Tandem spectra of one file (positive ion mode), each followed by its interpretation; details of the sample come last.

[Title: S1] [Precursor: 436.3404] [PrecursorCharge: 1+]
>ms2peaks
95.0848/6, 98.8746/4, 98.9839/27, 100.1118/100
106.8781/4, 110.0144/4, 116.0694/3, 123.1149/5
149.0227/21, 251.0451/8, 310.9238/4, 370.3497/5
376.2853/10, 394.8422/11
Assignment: Tentative formulas, best first: C26H46NO4+, score 0.71. Top candidate: [M+H]+ of C26H45NO4. Assuming C26H46NO4+: fragment formulas: 149.0227 C8H5O3+, 100.1118 C6H14N+, 95.0848 C7H11+. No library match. Eluted at 1930 s.

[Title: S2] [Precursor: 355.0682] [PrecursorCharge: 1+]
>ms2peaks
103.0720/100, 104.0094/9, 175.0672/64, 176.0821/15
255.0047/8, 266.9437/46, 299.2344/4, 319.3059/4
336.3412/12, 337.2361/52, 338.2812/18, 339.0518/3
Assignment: Reads as siloxane background ion. A better scan would help confirm this. Eluted at 1944 s.

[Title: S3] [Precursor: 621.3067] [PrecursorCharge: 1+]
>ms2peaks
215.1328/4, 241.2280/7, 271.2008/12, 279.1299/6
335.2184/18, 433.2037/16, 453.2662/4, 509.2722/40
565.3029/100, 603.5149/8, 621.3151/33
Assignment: Ion formula C33H51O7P2+; adduct and structure open. A better scan would help confirm this. Much of the strong signal is not assigned to this ion. Eluted at 1947 s.

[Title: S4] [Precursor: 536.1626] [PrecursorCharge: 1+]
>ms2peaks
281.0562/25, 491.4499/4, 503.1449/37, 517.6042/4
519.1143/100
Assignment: Reads as siloxane background ion. A better scan would help confirm this. Eluted at 1963 s.

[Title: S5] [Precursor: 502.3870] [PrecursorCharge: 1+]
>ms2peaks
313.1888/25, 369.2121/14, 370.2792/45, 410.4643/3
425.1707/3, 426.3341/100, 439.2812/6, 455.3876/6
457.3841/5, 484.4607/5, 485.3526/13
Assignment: Best ion formula, uncertain: C31H52NO4+. Eluted at 1973 s.
Fragment ions: m/z 426.3341 C28H44NO2+ loss of C3H8O2
Structure candidates for C31H48O4 [M+NH4]+, most likely first: COC(=O)C12CCC(C)(C)CC1C1C(=O)CC3C4(C)CCC(=O)C(C)(C)C4CCC3(C)C1(C)CC2, p=4%; Methyl glycyrrhetinate, COC(=O)C1(C)CCC2(C)CCC3(C)C(=CC(=O)C4C5(C)CCC(O)C(C)(C)C5CCC43C)C2C1, p=4%; COC(=O)C1(C)C(O)CCC2(C)C1CCC1(C)C2C(=O)C=C2C3C(C)C(C)CCC3(C)CCC21C, p=3%; something else, p=89%

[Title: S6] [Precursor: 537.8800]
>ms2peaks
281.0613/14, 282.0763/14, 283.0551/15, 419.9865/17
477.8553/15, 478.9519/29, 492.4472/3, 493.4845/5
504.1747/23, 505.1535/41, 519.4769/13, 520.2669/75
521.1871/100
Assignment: Reads as inorganic or metal-containing ion. A better scan would help confirm this. Eluted at 1979 s.

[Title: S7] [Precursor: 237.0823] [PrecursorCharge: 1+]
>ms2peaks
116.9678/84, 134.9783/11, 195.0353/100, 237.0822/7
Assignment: Likely calcium adduct ion: CaC8H21O3S+. Eluted at 1985 s.

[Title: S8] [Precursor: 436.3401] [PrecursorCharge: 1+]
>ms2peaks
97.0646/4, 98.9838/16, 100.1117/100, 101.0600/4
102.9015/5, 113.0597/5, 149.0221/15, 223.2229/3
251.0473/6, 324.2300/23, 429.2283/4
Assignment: Tentative formulas, best first: C26H46NO4+, score 0.77. Top candidate: [M+H]+ of C26H45NO4. Assuming C26H46NO4+: main product ions: 149.0221 C8H5O3+, 113.0597 C6H9O2+, 100.1117 C6H14N+, 97.0646 C6H9O+. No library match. Eluted at 1992 s.

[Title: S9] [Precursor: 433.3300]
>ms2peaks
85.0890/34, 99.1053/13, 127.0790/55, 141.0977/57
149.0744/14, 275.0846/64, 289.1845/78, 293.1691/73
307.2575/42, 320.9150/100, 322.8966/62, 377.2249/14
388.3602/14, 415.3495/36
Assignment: Best ion formula, uncertain: C27H45O4+. A better scan would help confirm this. Much of the strong signal is not assigned to this ion. Eluted at 2012 s.

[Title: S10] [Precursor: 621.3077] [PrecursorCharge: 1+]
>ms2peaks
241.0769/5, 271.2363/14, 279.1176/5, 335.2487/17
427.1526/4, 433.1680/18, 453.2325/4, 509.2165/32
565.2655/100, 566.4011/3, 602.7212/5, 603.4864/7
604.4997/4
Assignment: Ion formula C33H51O7P2+; adduct and structure open. A better scan would help confirm this. Eluted at 2013 s.

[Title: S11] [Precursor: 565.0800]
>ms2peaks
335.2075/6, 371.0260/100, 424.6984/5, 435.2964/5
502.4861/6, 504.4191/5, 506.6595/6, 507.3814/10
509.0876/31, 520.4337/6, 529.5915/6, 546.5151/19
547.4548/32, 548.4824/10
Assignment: Tentatively dTDP-D-glucose, Cc1cn(C2CC(O)C(COP(=O)(O)OP(=O)(O)OC3OC(CO)C(O)C(O)C3O)O2)c(=O)[nH]c1=O or a related isomer (C16H26N2O16P2, [M+H]+). A better scan would help confirm this. Eluted at 2017 s.
Structure candidates for C16H26N2O16P2 [M+H]+, most likely first: dTDP-D-glucose, Cc1cn(C2CC(O)C(COP(=O)(O)OP(=O)(O)OC3OC(CO)C(O)C(O)C3O)O2)c(=O)[nH]c1=O, p=54%; something else, p=46%

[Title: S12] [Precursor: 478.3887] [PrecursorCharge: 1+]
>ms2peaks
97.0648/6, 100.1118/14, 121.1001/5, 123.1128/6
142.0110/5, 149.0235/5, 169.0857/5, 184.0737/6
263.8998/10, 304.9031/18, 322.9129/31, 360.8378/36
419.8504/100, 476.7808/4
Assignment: Small ions: 100.1118 C6H14N+, 97.0648 C6H9O+. No confident formula. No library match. Eluted at 2020 s.

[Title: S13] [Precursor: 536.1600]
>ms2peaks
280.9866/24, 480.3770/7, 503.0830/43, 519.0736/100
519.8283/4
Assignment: Reads as siloxane background ion. A better scan would help confirm this. Eluted at 2034 s.

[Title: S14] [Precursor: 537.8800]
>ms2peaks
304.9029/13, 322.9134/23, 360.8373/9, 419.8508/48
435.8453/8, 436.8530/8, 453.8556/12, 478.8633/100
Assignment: Reads as inorganic or metal-containing ion. Eluted at 2039 s.

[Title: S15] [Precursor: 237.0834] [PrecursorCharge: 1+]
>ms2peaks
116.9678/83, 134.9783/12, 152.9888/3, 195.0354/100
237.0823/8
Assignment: Likely calcium adduct ion: CaC8H21O3S+. Eluted at 2047 s.

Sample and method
Source: Mus musculus
MS platform: LTQ Orbitrap Velos
Time: 1 days
Method: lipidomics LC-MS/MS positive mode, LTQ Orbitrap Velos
Material: lung
Dataset: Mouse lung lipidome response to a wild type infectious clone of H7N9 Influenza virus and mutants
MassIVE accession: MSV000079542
